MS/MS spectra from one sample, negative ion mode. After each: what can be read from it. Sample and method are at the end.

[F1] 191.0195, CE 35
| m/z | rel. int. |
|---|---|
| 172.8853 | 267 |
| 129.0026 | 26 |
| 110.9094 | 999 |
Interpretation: Best ion formula, uncertain: C6H7O7-. Much of the strong signal is not assigned to this ion. The spectrum may be mixed. tR 15.9 min.

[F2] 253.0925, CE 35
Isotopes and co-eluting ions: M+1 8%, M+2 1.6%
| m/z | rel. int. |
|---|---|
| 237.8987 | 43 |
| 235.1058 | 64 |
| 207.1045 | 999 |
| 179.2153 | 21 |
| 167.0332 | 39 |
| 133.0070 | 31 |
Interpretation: The ion is C9H17O8-. This scan alone may not settle the call. Much of the strong signal is not assigned to this ion. tR 15.9 min.

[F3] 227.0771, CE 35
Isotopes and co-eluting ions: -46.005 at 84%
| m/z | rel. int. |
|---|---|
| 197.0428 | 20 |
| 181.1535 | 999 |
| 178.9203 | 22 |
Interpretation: Best ion formula, uncertain: C7H15O8-. This ion alone may not settle the call. Much of the strong signal is not assigned to this ion. tR 16.0 min.

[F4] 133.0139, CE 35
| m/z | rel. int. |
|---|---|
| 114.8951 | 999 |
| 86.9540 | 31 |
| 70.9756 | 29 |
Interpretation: Best ion formula, uncertain: C4H5O5-. Much of the strong signal is not assigned to this ion. tR 16.0 min.

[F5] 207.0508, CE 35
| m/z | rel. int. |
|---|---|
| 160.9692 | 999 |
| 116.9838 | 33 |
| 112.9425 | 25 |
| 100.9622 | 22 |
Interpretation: Best ion formula, uncertain: C7H11O7-. Much of the strong signal is not assigned to this ion. tR 16.0 min.

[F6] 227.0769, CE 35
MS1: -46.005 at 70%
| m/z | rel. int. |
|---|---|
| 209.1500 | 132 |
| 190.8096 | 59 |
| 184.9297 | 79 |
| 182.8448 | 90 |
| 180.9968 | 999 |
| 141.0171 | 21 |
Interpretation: Best ion formula, uncertain: C7H15O8-. This ion alone may not settle the call. Much of the strong signal is not assigned to this ion. tR 16.0 min.

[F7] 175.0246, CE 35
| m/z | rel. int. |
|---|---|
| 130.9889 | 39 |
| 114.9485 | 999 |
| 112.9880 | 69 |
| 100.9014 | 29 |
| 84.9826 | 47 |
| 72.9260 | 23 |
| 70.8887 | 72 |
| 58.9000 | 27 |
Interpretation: Best ion formula, uncertain: C6H7O6-. Much of the strong signal is not assigned to this ion. tR 16.1 min.

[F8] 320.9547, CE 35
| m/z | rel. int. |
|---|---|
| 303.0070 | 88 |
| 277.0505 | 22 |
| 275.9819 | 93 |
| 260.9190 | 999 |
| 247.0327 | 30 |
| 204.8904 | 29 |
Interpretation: Reads as inorganic or metal-containing ion. tR 16.1 min.

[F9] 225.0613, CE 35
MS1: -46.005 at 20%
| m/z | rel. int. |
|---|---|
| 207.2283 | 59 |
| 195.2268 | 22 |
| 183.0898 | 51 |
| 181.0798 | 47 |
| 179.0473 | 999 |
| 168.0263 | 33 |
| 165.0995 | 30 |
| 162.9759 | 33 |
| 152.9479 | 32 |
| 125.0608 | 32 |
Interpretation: Best ion formula, uncertain: C7H13O8-. This scan alone may not settle the call. Much of the strong signal is not assigned to this ion. tR 16.2 min.

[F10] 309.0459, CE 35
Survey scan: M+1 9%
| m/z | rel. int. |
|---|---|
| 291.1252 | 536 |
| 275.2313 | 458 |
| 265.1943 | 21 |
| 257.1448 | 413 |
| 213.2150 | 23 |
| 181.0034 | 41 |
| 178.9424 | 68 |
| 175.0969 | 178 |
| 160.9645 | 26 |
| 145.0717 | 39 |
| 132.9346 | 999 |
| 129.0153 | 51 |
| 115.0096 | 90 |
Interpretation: Reads as inorganic or metal-containing ion. This scan alone may not settle the call. tR 16.2 min.

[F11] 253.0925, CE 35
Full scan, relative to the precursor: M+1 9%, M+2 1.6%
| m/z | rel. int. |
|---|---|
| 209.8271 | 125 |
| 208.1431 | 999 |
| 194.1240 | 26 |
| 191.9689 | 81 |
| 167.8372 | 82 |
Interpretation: Best ion formula, uncertain: C9H17O8-. This scan alone may not settle the call. Much of the strong signal is not assigned to this ion. tR 16.2 min.

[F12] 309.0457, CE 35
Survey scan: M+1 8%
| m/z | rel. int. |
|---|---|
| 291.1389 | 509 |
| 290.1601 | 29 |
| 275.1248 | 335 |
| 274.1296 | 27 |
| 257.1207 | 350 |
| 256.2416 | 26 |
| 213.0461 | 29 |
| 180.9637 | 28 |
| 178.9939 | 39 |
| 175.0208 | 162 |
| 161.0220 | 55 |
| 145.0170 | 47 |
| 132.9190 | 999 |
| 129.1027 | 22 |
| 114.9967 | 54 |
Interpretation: Reads as inorganic or metal-containing ion. This scan alone may not settle the call. tR 16.2 min.

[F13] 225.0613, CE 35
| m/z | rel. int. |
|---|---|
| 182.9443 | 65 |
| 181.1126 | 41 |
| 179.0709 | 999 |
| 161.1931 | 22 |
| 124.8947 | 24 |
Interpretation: Best ion formula, uncertain: C7H13O8-. This scan alone may not settle the call. Much of the strong signal is not assigned to this ion. The spectrum may be mixed. tR 16.3 min.

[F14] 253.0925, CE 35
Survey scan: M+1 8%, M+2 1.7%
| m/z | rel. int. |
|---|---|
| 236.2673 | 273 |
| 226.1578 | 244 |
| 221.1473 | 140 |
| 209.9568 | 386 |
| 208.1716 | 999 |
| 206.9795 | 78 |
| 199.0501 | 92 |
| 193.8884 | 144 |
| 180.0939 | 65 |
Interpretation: Best ion formula, uncertain: C9H17O8-. Much of the strong signal is not assigned to this ion. tR 16.3 min.

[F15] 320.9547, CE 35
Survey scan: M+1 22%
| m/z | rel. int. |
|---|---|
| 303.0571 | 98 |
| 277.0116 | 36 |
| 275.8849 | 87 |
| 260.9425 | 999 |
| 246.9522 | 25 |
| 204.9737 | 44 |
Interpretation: Reads as inorganic or metal-containing ion. tR 16.3 min.

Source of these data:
Listed for the study as a whole: Petroselinum crispum, blank sample
Instrument: LTQ-FT (Thermo Fisher Scientific)
Sample: tissue: shoot; organism: Petroselinum crispum; treatment: cultivation shelf grown, 15N labeled; cultivar: Paramount
Title: LC-MS analysis of parsley
Accession: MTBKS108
